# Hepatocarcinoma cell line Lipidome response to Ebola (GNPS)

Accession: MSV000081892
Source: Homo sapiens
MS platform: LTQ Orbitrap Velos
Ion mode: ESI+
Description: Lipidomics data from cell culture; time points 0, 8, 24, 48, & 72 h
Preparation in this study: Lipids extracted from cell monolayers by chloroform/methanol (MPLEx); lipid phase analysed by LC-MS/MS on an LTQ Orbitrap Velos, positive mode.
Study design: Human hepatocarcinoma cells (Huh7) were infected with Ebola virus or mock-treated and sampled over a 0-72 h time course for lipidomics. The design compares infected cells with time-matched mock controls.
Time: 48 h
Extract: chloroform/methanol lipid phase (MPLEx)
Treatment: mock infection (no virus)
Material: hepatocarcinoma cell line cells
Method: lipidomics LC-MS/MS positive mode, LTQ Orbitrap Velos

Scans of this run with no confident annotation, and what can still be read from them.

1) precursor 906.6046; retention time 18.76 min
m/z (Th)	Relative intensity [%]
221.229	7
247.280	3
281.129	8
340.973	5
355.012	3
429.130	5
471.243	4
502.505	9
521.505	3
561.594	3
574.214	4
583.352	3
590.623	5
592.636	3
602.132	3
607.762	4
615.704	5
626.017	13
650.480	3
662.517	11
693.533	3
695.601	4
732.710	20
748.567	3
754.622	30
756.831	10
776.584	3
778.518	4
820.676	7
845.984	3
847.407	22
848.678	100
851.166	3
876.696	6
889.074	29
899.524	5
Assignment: Best ion formula, uncertain: C47H89NO13P+. Much of the strong signal is not assigned to this ion.

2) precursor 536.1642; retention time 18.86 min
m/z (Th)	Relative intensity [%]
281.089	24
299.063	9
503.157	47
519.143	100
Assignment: Reads as siloxane background ion. A better scan would help confirm this.

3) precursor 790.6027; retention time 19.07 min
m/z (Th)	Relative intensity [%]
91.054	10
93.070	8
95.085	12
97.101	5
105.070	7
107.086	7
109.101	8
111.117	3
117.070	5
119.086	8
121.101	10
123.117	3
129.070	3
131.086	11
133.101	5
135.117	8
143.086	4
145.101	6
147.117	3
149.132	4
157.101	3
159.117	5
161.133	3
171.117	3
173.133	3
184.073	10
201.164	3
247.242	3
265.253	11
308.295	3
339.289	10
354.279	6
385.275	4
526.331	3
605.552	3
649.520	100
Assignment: By mass alone: 145.101 C11H13+, 135.117 C10H15+, 133.101 C10H13+, 131.086 C10H11+, 121.101 C9H13+, 119.086 C9H11+, 117.070 C9H9+, 109.101 C8H13+, 107.086 C8H11+, 105.070 C8H9+, 97.101 C7H13+, 95.085 C7H11+, 93.070 C7H9+, 91.054 C7H7+.

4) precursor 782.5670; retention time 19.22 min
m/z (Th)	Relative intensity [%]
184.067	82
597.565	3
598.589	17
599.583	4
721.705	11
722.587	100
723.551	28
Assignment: Probably PC 36:4, C44H80NO8P, as [M+H]+.

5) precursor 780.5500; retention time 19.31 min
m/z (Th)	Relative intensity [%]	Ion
146.982	53	C2H5NaO4P+
184.074	3
465.238	2
575.504	30	C37H67O4+
597.485	100
721.478	57	C39H71NaO8P+ loss of C3H9N
780.552	35	C42H80NNaO8P+ precursor
Assignment: Likely formula C42H80NO8P ([M+Na]+, ion C42H80NNaO8P+). Class: Glycerophospholipids.

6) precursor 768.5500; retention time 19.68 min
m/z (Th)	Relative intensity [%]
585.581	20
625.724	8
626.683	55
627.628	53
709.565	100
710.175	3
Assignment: Best ion formula, uncertain: C41H80NNaO8P+. A better scan would help confirm this.

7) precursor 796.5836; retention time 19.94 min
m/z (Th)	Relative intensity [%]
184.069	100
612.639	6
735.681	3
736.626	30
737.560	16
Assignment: Best ion formula, uncertain: C45H83NO8P+.

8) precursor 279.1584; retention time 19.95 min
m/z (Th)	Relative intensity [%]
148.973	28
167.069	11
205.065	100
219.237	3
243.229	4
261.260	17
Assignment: The ion is C16H23O4+. A better scan would help confirm this. Much of the strong signal is not assigned to this ion.

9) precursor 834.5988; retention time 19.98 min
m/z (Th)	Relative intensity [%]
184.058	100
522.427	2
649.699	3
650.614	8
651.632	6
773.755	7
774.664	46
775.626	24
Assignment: Best ion formula, uncertain: C48H85NO8P+. A better scan would help confirm this.

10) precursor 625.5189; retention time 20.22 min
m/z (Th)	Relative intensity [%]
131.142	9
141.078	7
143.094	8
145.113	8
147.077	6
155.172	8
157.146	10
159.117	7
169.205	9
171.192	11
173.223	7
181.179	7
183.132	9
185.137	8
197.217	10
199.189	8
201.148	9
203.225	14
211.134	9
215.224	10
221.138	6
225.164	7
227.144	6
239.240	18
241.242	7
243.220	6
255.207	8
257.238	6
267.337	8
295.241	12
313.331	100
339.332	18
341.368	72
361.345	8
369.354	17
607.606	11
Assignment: The ion is C41H69O4+. A better scan would help confirm this. Much of the strong signal is not assigned to this ion.

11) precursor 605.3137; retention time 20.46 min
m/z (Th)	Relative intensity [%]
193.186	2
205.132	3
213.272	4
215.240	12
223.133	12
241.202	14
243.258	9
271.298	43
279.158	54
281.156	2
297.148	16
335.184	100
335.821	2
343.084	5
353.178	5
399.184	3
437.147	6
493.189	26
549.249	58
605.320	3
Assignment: The ion is C33H51O6P2+. A better scan would help confirm this.

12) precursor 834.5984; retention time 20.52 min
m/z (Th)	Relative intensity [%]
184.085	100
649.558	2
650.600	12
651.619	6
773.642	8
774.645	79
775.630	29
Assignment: Best ion formula, uncertain: C48H85NO8P+. A better scan would help confirm this.

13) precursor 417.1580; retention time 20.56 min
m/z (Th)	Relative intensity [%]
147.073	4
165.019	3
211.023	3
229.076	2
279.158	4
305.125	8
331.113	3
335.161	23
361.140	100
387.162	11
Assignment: The ion is C19H31O6P2+. A better scan would help confirm this. Much of the strong signal is not assigned to this ion.

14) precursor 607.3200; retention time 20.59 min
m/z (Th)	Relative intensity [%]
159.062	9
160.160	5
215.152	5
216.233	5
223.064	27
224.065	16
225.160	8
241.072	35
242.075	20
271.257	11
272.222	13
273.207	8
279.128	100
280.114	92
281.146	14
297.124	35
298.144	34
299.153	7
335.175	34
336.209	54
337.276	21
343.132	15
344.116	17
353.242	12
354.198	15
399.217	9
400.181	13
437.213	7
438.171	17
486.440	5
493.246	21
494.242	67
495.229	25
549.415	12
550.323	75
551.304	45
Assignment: Best ion formula, uncertain: C33H51O6P2+. What was isolated is the M+2 isotope of that ion.

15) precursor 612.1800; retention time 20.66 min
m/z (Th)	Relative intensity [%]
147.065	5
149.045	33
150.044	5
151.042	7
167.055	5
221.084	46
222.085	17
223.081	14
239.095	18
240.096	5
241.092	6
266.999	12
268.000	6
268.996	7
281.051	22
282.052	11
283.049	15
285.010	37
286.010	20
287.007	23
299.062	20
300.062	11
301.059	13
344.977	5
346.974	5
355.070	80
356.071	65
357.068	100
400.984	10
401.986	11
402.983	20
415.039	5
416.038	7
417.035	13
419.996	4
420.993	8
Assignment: By mass alone: 149.045 C5H9O5+, 147.065 C6H11O4+.

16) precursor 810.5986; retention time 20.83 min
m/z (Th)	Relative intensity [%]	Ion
184.089	100
626.629	7
627.577	3
749.766	5
750.625	43
751.589	11	C44H82NO6P+•
Assignment: Probably PC 38:4, C46H84NO8P, as [M+H]+.
